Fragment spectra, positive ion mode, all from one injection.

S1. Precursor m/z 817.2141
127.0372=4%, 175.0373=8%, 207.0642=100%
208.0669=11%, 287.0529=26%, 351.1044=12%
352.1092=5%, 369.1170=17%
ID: Tentatively COc1cc(C=CC(=O)OC2C(OC3C(CO)OC(Oc4c(-c5ccc(O)cc5)oc5cc(O)cc(O)c5c4=O)C(O)C3O)OC(CO)C(O)C2O)cc(OC)c1O or a related isomer (C38H40O20, [M+H]+). It comes off at 232 s.
Peaks:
- 127.0372: C6H7O3+
- 175.0373: C10H7O3+
- 207.0642: C11H11O4+
- 287.0529: C15H11O6+
- 369.1170: C17H21O9+
Candidates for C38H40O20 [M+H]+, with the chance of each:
- COc1cc(C=CC(=O)OC2C(OC3C(Oc4c(-c5ccc(O)cc5)oc5cc(O)cc(O)c5c4=O)OC(CO)C(O)C3O)OC(CO)C(O)C2O)cc(OC)c1O (0.24)
- COc1cc(C=CC(=O)OCC2OC(Oc3c(-c4ccc(O)cc4)oc4cc(OC5OC(CO)C(O)C(O)C5O)cc(O)c4c3=O)C(O)C(O)C2O)cc(OC)c1O (0.11)
- COc1cc(C=CC(=O)OC2C(Oc3c(-c4ccc(OC5OC(CO)C(O)C(O)C5O)cc4)oc4cc(O)cc(O)c4c3=O)OC(CO)C(O)C2O)cc(OC)c1O (0.06)
- COc1cc(C=CC(=O)OC2C(OC3C(CO)OC(Oc4c(-c5ccc(O)cc5)oc5cc(O)cc(O)c5c4=O)C(O)C3O)OC(CO)C(O)C2O)cc(OC)c1O (0.05)
- none of these (0.54)

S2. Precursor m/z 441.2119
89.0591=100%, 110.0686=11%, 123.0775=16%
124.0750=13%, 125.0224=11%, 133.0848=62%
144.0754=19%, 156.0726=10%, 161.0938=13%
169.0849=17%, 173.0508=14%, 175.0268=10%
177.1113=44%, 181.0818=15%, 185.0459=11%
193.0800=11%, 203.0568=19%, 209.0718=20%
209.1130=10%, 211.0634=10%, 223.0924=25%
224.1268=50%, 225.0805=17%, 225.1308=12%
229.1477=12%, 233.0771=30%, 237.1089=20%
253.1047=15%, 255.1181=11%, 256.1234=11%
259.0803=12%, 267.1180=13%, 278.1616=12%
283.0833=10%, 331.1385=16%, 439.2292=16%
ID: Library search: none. Candidate ion formulas, none certain: C23H29N4O5+, score 0.11. Low-mass fragments fit 89.0591 C4H9O2+. It comes off at 256 s.

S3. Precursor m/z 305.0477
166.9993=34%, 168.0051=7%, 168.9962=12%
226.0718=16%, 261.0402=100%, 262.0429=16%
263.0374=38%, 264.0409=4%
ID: Reads as metal adduct ion. It comes off at 262 s.

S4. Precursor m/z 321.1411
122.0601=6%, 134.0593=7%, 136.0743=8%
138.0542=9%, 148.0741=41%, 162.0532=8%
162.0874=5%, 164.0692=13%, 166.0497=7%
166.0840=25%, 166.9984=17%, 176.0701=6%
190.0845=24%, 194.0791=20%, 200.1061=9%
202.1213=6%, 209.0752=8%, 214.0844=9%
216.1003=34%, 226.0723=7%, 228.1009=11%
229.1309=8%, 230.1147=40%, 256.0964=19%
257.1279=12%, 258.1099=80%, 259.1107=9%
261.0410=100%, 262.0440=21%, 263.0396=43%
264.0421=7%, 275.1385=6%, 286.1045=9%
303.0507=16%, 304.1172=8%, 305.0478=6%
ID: The ion is C16H21N2O5+. This scan alone may not settle the call. It comes off at 262 s.
Peaks:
- 122.0601: C7H8NO+
- 134.0593: C8H8NO+
- 136.0743: C8H10NO+
- 138.0542: C7H8NO2+
- 148.0741: C9H10NO+
- 162.0532: C9H8NO2+
- 164.0692: C9H10NO2+
- 166.0497: C8H8NO3+
- 176.0701: C10H10NO2+
- 190.0845: C11H12NO2+
- 194.0791: C10H12NO3+
- 200.1061: C13H14NO+
- 202.1213: C13H16NO+
- 214.0844: C13H12NO2+
- 216.1003: C13H14NO2+
- 226.0723: C10H12NO5+ (loss of C6H9N)
- 228.1009: C14H14NO2+ (loss of C2H7NO3)
- 256.0964: C15H14NO3+ (loss of CH7NO2)
- 257.1279: C15H17N2O2+ (loss of CH2O2 + H2O)
- 258.1099: C15H16NO3+ (loss of CH5NO2)
- 275.1385: C15H19N2O3+ (loss of CH2O2)
- 286.1045: C16H16NO4+ (loss of H2O + NH3)
- 304.1172: C16H18NO5+ (loss of NH3)

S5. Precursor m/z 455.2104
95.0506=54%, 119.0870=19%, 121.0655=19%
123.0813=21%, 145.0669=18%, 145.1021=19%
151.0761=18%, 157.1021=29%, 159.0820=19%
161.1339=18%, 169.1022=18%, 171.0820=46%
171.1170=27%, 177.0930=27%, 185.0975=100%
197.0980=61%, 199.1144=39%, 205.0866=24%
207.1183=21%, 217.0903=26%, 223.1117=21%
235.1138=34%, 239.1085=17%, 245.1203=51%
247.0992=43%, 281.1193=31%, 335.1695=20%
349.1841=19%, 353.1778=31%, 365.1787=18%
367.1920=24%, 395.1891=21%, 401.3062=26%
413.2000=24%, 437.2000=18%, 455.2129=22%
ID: Best ion formula, uncertain: C26H31O7+. This scan alone may not settle the call. It comes off at 312 s.
Peaks:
- 95.0506: C6H7O+
- 119.0870: C9H11+
- 121.0655: C8H9O+
- 145.1021: C11H13+
- 151.0761: C9H11O2+
- 157.1021: C12H13+
- 159.0820: C11H11O+
- 161.1339: C12H17+
- 169.1022: C13H13+
- 171.0820: C12H11O+
- 171.1170: C13H15+
- 185.0975: C13H13O+
- 197.0980: C14H13O+
- 205.0866: C12H13O3+
- 207.1183: C16H15+
- 223.1117: C16H15O+
- 235.1138: C17H15O+
- 239.1085: C16H15O2+
- 247.0992: C14H15O4+
- 281.1193: C18H17O3+
- 353.1778: C22H25O4+
- 367.1920: C23H27O4+ (loss of C3H4O3)
- 395.1891: C24H27O5+ (loss of C2H4O2)
- 413.2000: C24H29O6+ (loss of C2H2O)
- 437.2000: C26H29O6+ (loss of H2O)

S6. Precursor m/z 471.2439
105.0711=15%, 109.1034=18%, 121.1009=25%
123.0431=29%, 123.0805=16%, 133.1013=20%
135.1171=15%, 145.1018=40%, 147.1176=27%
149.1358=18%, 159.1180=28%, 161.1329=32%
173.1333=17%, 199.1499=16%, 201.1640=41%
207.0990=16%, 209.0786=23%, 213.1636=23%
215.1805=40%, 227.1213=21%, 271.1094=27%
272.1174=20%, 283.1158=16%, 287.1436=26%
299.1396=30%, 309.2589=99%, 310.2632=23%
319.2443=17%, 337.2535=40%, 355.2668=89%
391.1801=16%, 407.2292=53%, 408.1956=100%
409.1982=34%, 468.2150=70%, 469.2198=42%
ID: Best ion formula, uncertain: C24H39O7S+. This scan alone may not settle the call. It comes off at 312 s.
Peaks:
- 105.0711: C8H9+
- 121.1009: C9H13+
- 133.1013: C10H13+
- 135.1171: C10H15+
- 145.1018: C11H13+
- 147.1176: C11H15+
- 159.1180: C12H15+
- 161.1329: C12H17+
- 173.1333: C13H17+
- 201.1640: C15H21+
- 207.0990: C12H15O3+
- 209.0786: C11H13O4+
- 213.1636: C16H21+
- 283.1158: C14H19O6+
- 337.2535: C21H37OS+
- 355.2668: C21H39O2S+
- 391.1801: C18H31O7S+ (loss of C6H8)
- 407.2292: C23H35O4S+ (loss of CH2O2 + H2O)
Candidates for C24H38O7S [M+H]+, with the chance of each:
- CC(CCC(=O)O)C1CCC2C3CCC4CC(OS(=O)(=O)O)CCC4(C)C3CC(=O)C12C (in silico) (0.10)
- none of these (0.90)

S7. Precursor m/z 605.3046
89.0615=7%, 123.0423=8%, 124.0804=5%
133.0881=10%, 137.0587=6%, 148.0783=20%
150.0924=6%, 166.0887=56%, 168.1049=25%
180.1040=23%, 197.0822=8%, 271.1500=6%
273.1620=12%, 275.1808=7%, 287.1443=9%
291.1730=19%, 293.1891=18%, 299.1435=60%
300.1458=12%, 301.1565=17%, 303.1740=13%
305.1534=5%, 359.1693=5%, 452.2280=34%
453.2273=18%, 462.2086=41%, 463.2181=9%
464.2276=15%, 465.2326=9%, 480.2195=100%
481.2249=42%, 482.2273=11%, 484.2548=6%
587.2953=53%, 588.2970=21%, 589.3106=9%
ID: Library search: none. Formula: undetermined. Losses from the precursor: H2O to 587.2953. Low-mass fragments fit 89.0615 C4H9O2+. It comes off at 314 s.

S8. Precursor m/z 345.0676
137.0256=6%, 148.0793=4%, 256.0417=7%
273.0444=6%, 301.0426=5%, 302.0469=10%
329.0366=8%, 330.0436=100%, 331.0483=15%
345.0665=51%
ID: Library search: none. Candidate ion formulas, none certain: C11H13N4O9+, score 0.14; C17H11F2N2O4+, score 0.10. It comes off at 315 s.

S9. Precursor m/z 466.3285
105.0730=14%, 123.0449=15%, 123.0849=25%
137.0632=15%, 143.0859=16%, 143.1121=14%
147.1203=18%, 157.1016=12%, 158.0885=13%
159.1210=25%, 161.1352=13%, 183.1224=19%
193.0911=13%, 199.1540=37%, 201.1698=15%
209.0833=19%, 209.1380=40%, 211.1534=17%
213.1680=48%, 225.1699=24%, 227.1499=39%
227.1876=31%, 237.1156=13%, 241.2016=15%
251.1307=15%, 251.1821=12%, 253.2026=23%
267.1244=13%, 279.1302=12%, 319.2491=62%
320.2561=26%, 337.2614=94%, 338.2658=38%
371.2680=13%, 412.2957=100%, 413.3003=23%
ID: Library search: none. Formula: undetermined. Losses from the precursor: 3 H2O to 412.2957. It comes off at 317 s.

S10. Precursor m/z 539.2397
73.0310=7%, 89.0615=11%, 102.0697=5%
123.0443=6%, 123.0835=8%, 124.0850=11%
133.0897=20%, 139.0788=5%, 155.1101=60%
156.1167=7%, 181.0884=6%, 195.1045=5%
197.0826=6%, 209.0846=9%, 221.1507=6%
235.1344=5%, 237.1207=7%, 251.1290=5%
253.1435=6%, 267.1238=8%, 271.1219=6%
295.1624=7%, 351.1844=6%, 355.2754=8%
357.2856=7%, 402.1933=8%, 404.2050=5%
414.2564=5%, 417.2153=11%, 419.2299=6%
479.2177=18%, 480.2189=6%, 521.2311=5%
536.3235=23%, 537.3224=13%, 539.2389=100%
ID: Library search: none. Formula: undetermined. Losses from the precursor: C2H4O2 to 479.2177. Low-mass fragments fit 89.0615 C4H9O2+. It comes off at 319 s.

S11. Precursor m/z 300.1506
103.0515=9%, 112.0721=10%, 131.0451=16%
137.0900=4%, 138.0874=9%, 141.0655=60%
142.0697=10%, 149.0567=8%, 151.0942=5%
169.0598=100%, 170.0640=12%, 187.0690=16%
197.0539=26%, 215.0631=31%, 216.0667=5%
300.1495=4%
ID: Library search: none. Formula: undetermined. It comes off at 332 s.

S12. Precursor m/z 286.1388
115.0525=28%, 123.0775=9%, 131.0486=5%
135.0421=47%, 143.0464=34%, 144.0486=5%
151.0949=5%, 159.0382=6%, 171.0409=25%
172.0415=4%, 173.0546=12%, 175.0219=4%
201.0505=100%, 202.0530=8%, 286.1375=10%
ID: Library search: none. Candidate ion formulas, none certain: C12H20N3O5+, score 0.31. It comes off at 360 s.

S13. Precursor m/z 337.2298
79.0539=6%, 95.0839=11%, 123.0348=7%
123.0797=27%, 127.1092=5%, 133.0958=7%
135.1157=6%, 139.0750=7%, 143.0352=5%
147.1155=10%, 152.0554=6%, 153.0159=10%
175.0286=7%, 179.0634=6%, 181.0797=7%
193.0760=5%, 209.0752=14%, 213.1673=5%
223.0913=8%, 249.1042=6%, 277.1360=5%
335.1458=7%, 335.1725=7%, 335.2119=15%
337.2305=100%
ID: Best ion formula, uncertain: C18H34NaO4+. Another ion of the same compound would help confirm this. It comes off at 375 s.

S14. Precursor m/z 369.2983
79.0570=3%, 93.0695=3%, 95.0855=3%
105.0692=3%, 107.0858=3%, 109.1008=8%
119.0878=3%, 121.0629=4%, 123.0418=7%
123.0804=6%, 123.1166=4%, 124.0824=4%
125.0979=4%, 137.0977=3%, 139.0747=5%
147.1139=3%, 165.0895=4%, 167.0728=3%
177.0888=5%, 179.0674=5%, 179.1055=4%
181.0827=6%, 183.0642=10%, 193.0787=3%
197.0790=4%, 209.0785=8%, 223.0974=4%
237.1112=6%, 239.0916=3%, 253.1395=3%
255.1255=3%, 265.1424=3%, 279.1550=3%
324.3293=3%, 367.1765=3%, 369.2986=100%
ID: Best ion formula, uncertain: C22H41O4+. It comes off at 481 s.

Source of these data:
Organism: Homo sapiens
Instrument: maXis
Preparation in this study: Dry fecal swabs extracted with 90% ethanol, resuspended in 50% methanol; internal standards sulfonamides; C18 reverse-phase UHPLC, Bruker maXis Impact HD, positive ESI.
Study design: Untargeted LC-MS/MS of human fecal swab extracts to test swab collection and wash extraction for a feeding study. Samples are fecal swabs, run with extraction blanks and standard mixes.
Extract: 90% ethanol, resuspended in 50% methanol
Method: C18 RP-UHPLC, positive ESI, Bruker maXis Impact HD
Material: feces (swab extract)
Project: feeding study
Tags: human, fecal, swab wash test
MassIVE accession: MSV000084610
